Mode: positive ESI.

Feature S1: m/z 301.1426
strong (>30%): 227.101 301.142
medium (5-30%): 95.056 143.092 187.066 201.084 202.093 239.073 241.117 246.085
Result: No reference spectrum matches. No confident formula. Low-mass fragments fit 143.092 C5H11N4O+. RT 2.9 min.

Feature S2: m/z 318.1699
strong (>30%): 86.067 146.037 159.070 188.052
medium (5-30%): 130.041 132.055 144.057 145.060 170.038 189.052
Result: Ion formula probably C18H24NO4+. A better scan would help confirm this. Much of the strong signal is not assigned to this ion. RT 2.9 min.

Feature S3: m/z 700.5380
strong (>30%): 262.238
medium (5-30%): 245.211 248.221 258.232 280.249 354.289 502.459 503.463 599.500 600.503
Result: Tentatively the lipid HexCer 33:2;O3 (C39H73NO9, [M+H]+). RT 6.7 min.
Annotated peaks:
503.463 = C37H59+ (loss of C2H15NO9)
262.238 = C14H32NO3+
248.221 = C13H30NO3+
245.211 = C14H29O3+

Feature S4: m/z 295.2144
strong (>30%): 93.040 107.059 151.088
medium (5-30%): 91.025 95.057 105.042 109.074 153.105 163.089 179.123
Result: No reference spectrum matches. No confident formula. RT 5.2 min.

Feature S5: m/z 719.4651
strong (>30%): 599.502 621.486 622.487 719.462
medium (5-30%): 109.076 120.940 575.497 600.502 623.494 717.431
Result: Ion formula probably C39H69NaO8P+. RT 6.7 min.
Annotated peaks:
719.462 = C39H69NaO8P+ precursor
621.486 = C39H66NaO4+ (loss of H3PO4)
599.502 = C37H68NaO4+ (loss of C2HO4P)

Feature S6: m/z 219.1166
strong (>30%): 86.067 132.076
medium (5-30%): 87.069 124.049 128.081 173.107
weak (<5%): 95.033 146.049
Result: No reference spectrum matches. No confident formula. RT 0.6 min.

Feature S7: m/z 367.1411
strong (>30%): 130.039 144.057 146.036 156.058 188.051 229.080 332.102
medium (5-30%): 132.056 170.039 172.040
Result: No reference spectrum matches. No confident formula. Losses from the precursor: H2O + NH3 to 332.102. Low-mass fragments fit 130.039 C7H4N3+. RT 0.9 min.

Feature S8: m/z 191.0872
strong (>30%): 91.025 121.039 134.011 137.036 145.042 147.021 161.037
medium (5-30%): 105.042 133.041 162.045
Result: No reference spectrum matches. No confident formula. RT 3.4 min.

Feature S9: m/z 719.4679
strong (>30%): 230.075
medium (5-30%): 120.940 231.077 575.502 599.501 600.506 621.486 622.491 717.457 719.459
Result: Ion formula probably C39H69NaO8P+. A better scan would help confirm this. RT 6.5 min.

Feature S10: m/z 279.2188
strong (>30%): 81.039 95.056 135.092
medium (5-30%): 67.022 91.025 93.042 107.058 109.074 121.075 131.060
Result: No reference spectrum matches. No confident formula. Low-mass fragments fit 121.075 C7H9N2+. RT 5.0 min.

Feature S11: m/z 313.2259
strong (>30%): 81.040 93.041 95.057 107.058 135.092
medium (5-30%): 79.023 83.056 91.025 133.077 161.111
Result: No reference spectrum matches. No confident formula. Low-mass fragments fit 135.092 C8H11N2+. RT 4.6 min.

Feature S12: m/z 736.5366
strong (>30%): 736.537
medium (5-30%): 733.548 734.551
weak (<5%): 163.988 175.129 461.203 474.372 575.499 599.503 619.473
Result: Ion formula probably C40H75NNaO9+. This ion alone may not settle the call. RT 6.9 min.

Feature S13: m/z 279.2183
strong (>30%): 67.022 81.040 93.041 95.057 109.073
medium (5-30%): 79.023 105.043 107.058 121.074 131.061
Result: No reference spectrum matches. No confident formula. RT 5.0 min.

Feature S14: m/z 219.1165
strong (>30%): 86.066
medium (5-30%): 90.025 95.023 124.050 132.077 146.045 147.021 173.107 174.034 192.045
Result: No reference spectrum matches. No confident formula. RT 0.7 min.

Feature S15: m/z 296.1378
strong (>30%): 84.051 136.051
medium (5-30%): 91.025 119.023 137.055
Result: Ion formula probably C15H19N3NaO2+. This ion alone may not settle the call. RT 2.1 min.
Annotated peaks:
136.051 = C6H6N3O+ (loss of C9H13NaO)

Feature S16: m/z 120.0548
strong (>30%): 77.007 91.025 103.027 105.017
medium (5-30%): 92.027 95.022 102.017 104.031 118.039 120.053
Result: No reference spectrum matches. No confident formula. Losses from the precursor: NH3 to 103.027. Low-mass fragments fit 118.039 C6H4N3+. RT 0.6 min.

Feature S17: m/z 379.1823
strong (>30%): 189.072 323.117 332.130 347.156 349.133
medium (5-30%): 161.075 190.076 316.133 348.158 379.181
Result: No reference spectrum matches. No confident formula. Losses from the precursor: CH4O to 347.156. RT 5.3 min.

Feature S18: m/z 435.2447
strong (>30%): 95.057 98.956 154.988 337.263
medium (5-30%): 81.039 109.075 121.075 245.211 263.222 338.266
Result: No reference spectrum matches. No confident formula. Low-mass fragments fit 121.075 C7H9N2+. RT 5.1 min.

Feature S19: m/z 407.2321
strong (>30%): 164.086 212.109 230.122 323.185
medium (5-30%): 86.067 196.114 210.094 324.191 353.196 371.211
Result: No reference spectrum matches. No confident formula. Losses from the precursor: 2 H2O to 371.211. RT 2.4 min.

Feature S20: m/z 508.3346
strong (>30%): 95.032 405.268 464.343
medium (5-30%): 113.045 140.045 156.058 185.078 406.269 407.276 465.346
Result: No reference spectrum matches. No confident formula. Losses from the precursor: CO2 to 464.343. Low-mass fragments fit 140.045 C5H6N3O2+. RT 3.5 min.

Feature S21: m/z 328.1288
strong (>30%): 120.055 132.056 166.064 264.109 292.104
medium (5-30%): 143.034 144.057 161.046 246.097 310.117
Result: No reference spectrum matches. No confident formula. Losses from the precursor: H2O to 310.117. Low-mass fragments fit 120.055 C6H6N3+. RT 0.6 min.

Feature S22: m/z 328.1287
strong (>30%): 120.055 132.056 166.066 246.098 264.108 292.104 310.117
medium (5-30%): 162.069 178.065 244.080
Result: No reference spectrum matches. No confident formula. Losses from the precursor: H2O to 310.117. Low-mass fragments fit 120.055 C6H6N3+. RT 0.6 min.

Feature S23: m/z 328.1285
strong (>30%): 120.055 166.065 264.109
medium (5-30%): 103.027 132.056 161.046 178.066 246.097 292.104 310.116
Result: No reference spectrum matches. No confident formula. Losses from the precursor: H2O to 310.116. Low-mass fragments fit 120.055 C6H6N3+. RT 0.6 min.

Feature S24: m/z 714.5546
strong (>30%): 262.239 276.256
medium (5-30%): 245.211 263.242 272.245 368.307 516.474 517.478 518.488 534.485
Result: Ion C40H76NO9+, likely [M+H]+ of C40H75NO9; structure open. RT 6.9 min.
Annotated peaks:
534.485 = C34H64NO3+ (loss of C6H12O6)
368.307 = C26H40O+•
262.239 = C14H32NO3+
245.211 = C14H29O3+

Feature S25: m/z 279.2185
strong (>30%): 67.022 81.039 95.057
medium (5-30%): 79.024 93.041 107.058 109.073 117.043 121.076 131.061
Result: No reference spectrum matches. No confident formula. Low-mass fragments fit 121.076 C7H9N2+. RT 5.1 min.

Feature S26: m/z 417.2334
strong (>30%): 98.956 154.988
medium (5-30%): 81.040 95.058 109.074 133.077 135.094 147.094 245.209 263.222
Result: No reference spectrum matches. No confident formula. RT 5.1 min.

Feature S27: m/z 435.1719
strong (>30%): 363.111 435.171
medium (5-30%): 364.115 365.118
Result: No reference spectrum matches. Ranked ion formulas (unconfirmed): C28H23N2O3+ (61% of fragment height). RT 4.8 min.

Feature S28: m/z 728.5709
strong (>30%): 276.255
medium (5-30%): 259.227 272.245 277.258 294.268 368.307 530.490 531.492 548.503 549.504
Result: Ion formula probably C41H78NO9+. A better scan would help confirm this. RT 7.1 min.

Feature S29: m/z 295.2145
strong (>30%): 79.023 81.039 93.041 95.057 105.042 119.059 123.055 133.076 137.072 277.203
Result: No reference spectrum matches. No confident formula. Losses from the precursor: H2O to 277.203. Low-mass fragments fit 133.076 C8H9N2+. RT 4.2 min.

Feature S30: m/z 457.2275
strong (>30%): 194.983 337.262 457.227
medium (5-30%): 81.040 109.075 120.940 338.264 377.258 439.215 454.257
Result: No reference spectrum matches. No confident formula. Losses from the precursor: H2O to 439.215. Low-mass fragments fit 109.075 C6H9N2+. RT 5.1 min.

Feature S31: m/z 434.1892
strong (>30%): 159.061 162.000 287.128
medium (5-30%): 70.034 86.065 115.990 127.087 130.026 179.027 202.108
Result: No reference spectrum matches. No confident formula. Low-mass fragments fit 127.087 C6H11N2O+. RT 3.1 min.

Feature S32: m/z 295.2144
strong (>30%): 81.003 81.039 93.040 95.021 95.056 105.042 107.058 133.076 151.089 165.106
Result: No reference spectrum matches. No confident formula. Low-mass fragments fit 133.076 C8H9N2+. RT 5.2 min.

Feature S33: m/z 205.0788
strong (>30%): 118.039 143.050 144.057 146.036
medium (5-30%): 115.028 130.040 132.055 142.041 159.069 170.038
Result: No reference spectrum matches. No confident formula. RT 1.0 min.

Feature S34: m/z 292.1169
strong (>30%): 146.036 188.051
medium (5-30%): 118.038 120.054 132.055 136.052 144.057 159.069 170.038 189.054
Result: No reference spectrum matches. No confident formula. Low-mass fragments fit 132.055 C7H6N3+. RT 1.5 min.

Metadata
Organism or sample type: Lactarius fallax
Acquired on: impact HD
This injection: setting: wild collected, mushroom festival, rural; material: mushroom fruiting body tissue; extract: methanol
Project: Mount Pisgah Mushrooms 2019 Samples
Tags: Mushrooms, Mount Pisgah
MassIVE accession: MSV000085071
